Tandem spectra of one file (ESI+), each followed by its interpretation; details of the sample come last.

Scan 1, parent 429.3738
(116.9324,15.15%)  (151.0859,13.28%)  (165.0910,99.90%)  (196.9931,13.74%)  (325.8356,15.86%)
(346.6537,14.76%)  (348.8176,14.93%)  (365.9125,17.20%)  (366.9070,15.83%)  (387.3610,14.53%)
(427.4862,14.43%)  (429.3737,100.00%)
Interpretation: Composition C29H49O2+; not identified further. A better scan would help confirm this. RT 7.0 min. Energy setting: 35.

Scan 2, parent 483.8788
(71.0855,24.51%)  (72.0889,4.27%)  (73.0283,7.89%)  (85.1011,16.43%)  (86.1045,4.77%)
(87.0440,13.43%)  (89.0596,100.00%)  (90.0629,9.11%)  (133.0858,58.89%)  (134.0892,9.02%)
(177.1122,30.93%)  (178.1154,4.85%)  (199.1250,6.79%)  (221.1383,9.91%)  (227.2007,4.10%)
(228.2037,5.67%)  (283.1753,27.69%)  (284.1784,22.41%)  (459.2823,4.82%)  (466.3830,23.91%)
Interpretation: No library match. No formula scored well. Low-mass fragments fit 89.0596 C4H9O2+, 87.0440 C4H7O2+, 85.1011 C6H13+, 73.0283 C3H5O2+, 71.0855 C5H11+. Often a marker: 89.0596 (polyethylene glycol unit); isomers are possible. The spectrum may be mixed. RT 7.0 min. Energy setting: 35.

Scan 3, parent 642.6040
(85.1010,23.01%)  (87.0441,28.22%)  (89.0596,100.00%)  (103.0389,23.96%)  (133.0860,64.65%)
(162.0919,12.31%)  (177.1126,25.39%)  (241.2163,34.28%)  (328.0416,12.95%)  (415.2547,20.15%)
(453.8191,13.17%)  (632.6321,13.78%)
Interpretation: Ion formula probably C39H80NO5+. The spectrum may be mixed. RT 7.0 min. Energy setting: 35.
Assigned peaks: 241.2163 C15H29O2+; 162.0919 C10H12NO+; 103.0389 C4H7O3+; 87.0441 C4H7O2+; 85.1010 C6H13+

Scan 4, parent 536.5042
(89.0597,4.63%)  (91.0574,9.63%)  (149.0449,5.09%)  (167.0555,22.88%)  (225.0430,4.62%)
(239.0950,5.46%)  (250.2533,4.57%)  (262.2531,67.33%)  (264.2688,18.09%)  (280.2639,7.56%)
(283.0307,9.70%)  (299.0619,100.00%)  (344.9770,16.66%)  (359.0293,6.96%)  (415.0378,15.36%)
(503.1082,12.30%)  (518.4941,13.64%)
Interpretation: Ion formula probably C34H66NO3+. Another ion of the same compound would help confirm this. Some main peaks are unassigned, so the spectrum may be mixed. The spectrum may be mixed. RT 7.0 min. Energy setting: 35.

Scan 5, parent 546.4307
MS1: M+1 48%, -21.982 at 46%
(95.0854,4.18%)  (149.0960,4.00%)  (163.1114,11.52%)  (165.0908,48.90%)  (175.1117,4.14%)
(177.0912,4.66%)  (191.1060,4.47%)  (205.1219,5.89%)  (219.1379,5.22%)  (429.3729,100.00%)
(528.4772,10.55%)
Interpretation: Ion formula probably C37H56NO2+. RT 7.0 min. Energy setting: 35.
Assigned peaks: 429.3729 C29H49O2+ (loss of C8H7N); 219.1379 C14H19O2+; 205.1219 C13H17O2+; 191.1060 C12H15O2+; 177.0912 C11H13O2+; 175.1117 C12H15O+; 165.0908 C10H13O2+; 163.1114 C11H15O+; 149.0960 C10H13O+; 95.0854 C7H11+

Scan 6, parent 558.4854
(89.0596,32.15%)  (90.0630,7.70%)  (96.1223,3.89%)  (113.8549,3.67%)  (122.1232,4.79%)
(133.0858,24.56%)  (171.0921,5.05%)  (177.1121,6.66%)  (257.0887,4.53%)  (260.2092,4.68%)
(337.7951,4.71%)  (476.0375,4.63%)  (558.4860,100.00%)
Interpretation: Likely the lipid Cer 34:2;O2 (C34H65NO3, [M+Na]+). Another ion of the same compound would help confirm this. The spectrum may be mixed. RT 7.0 min. Energy setting: 35.

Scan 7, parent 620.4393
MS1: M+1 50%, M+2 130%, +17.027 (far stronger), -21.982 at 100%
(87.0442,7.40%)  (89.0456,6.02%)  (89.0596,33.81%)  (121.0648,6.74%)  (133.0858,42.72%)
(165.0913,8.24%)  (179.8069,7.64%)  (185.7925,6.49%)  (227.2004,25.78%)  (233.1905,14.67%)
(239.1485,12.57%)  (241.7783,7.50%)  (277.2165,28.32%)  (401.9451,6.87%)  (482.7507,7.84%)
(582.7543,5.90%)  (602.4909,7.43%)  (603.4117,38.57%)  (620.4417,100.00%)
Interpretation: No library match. No formula scored well. Precursor loses NH3 to 603.4117. Low-mass fragments fit 165.0913 C10H13O2+, 121.0648 C8H9O+, 89.0596 C4H9O2+, 87.0442 C4H7O2+. Often a marker: 89.0596 (polyethylene glycol unit); isomers are possible. RT 7.0 min. Energy setting: 35.

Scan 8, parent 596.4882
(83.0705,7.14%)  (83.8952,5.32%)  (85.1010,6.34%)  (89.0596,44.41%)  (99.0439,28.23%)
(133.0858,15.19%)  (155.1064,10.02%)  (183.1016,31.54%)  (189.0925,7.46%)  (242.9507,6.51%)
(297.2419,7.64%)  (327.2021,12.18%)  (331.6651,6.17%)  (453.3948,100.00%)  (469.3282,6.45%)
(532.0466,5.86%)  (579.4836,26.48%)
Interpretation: Ion formula probably C35H66NO6+. The call may need more than this one scan. The spectrum may be mixed. RT 7.0 min. Energy setting: 35.
Assigned peaks: 579.4836 C35H65NO5+•; 453.3948 C28H53O4+ (loss of C7H13NO2); 297.2419 C18H33O3+; 183.1016 C10H15O3+; 155.1064 C9H15O2+; 99.0439 C5H7O2+; 85.1010 C6H13+

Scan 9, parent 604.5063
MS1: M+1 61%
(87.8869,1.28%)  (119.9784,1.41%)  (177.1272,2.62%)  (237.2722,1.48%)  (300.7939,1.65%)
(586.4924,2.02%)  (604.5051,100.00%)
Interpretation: Ion formula probably C36H71KNO3+. Another ion of the same compound would help confirm this. RT 7.0 min. Energy setting: 35.

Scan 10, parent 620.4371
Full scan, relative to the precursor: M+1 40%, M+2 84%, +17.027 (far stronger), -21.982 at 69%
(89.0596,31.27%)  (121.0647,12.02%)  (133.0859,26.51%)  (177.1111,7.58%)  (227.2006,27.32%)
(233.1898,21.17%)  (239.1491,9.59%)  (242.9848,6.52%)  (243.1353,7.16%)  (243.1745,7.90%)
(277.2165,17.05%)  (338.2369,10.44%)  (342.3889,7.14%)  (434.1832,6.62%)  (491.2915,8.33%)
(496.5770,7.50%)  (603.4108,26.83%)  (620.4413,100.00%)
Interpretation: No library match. No formula scored well. Precursor loses NH3 to 603.4108. Low-mass fragments fit 121.0647 C8H9O+, 89.0596 C4H9O2+. Often a marker: 89.0596 (polyethylene glycol unit); isomers are possible. RT 6.9 min. Energy setting: 35.

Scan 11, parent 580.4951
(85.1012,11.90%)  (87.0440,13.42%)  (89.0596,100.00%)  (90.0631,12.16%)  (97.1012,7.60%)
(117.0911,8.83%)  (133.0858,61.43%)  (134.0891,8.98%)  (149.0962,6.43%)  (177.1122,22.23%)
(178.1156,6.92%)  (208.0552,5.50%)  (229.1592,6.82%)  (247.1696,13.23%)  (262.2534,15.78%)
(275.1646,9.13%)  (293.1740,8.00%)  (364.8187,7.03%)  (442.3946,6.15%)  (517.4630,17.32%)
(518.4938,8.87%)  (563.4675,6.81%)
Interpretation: Ion C35H66NO5+, likely [M+NH4]+ of C35H62O5; structure open. RT 7.0 min. Energy setting: 35.
Assigned peaks: 563.4675 C35H63O5+ (loss of NH3); 518.4938 C34H64NO2+ (loss of CH2O3); 517.4630 C34H61O3+ (loss of CH5NO2); 293.1740 C17H25O4+; 275.1646 C17H23O3+; 262.2534 C18H32N+; 247.1696 C16H23O2+; 229.1592 C16H21O+; 149.0962 C10H13O+; 117.0911 C6H13O2+; 97.1012 C7H13+; 87.0440 C4H7O2+; 85.1012 C6H13+

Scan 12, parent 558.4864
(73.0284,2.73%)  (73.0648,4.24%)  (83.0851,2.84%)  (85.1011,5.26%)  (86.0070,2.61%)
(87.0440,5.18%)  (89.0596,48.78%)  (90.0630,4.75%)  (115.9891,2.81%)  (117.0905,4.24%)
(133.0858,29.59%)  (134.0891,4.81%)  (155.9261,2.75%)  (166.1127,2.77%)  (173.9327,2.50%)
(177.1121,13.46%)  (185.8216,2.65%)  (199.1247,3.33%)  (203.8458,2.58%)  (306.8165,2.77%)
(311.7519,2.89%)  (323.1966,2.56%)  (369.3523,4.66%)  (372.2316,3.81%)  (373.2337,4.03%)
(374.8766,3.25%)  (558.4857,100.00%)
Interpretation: A weak lead: Cer 34:2;O2, C34H65NO3, [M+Na]+. Another ion of the same compound would help confirm this. The spectrum may be mixed. RT 7.0 min. Energy setting: 35.
Assigned peaks: 558.4857 C34H65NNaO3+ precursor; 117.0905 C6H13O2+; 87.0440 C4H7O2+; 85.1011 C6H13+; 83.0851 C6H11+; 73.0648 C4H9O+; 73.0284 C3H5O2+

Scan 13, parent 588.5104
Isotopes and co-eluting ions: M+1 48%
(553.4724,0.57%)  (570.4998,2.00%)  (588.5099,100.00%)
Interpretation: Ion formula probably C36H66N3O3+. RT 6.9 min. Energy setting: 35.
Assigned peaks: 588.5099 C36H66N3O3+ precursor; 570.4998 C36H64N3O2+ (loss of H2O); 553.4724 C36H61N2O2+ (loss of H2O + NH3)

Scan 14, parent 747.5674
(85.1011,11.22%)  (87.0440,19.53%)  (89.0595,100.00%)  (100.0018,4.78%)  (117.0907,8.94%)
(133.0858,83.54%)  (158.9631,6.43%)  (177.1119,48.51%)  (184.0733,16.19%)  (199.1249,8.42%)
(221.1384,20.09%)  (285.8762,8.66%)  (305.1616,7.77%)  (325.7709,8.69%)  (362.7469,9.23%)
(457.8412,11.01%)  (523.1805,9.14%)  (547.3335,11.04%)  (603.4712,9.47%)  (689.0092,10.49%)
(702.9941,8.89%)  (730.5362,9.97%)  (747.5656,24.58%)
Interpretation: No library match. No formula scored well. Low-mass fragments fit 117.0907 C6H13O2+, 89.0595 C4H9O2+, 87.0440 C4H7O2+, 85.1011 C6H13+. Often a marker: 89.0595 (polyethylene glycol unit); isomers are possible. The spectrum may be mixed. RT 6.9 min. Energy setting: 35.

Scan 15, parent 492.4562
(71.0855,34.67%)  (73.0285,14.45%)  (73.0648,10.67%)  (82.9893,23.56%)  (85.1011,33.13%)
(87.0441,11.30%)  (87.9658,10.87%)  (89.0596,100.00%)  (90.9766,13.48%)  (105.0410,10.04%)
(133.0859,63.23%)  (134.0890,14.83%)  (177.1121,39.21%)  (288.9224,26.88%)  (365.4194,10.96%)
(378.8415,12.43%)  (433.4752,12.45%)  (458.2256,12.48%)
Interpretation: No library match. No formula scored well. Low-mass fragments fit 89.0596 C4H9O2+, 87.0441 C4H7O2+, 85.1011 C6H13+, 73.0648 C4H9O+, 73.0285 C3H5O2+, 71.0855 C5H11+. Often a marker: 89.0596 (polyethylene glycol unit); isomers are possible. The spectrum may be mixed. RT 7.0 min. Energy setting: 35.

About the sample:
Organism or sample type: Homo sapiens
Acquired on: Obitrap ID-X Tribrid
Clinical group: deceased body donor
Time: 834 days post-mortem
Decomposition stage: Skeletonised
Material: tibial bone
Method: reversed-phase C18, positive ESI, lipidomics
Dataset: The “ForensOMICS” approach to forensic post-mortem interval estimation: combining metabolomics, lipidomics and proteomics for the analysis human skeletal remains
